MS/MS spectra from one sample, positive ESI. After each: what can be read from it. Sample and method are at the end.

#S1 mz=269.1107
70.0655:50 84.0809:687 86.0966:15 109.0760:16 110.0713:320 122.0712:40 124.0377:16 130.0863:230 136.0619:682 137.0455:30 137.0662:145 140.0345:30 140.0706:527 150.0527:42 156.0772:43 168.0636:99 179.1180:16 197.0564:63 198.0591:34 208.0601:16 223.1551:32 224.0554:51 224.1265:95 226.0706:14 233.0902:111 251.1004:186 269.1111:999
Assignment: [M+Na]+ of C10H18N2O5; a weak lead is aspartylleucine, CC(C)CC(NC(=O)C(N)CC(=O)O)C(=O)O or something close to it. Likely class: Carboxylic acids and derivatives. Another ion of the same compound would help confirm this. Estimated probability 0.56. RT 20 s.
Annotated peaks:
m/z 269.1111 C10H18N2NaO5+ precursor
m/z 251.1004 C10H16N2NaO4+
m/z 168.0636 C6H11NNaO3+
m/z 150.0527 C6H9NNaO2+
m/z 140.0706 C7H10NO2+
m/z 140.0345 C6H6NO3+
m/z 130.0863 C6H12NO2+
m/z 84.0809 C5H10N+
m/z 70.0655 C4H8N+

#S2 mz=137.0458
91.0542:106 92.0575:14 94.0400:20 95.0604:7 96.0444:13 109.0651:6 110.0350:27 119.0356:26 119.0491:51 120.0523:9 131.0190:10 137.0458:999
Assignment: The ion is C5H5N4O+. RT 20 s.

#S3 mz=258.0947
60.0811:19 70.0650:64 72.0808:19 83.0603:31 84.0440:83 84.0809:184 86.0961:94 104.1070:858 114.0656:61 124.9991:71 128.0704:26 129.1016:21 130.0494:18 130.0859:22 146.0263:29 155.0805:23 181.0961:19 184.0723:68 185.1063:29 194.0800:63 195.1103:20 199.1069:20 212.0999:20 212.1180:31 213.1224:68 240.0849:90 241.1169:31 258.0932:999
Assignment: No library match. Tentative formulas, best first: C15H16NOS+ 0.70; C9H17NNaO6+ 0.19. Top candidate: [M+H]+ of C15H15NOS. If C15H16NOS+: fragments: 240.0849 C15H14NS+, 84.0809 C5H10N+, 84.0440 C4H6NO+, 70.0650 C4H8N+. Losses from the precursor: H2O to 240.0849. RT 21 s.

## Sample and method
Organism: Mus musculus
Acquired on: Q Exactive
Study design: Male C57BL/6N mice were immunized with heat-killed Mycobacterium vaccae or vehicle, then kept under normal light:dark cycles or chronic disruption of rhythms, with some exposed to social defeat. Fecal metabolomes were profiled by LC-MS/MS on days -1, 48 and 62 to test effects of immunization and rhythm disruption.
Treatment: vehicle (borate-buffered saline)
Setting: normal light:dark cycle
Strain: C57BL/6N
Social defeat: SD
Latitude and longitude as deposited: 40.10 N, 107.25 W
Time: day -1
Method: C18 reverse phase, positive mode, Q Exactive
Material: feces
Data set: ONR Primary - Stool
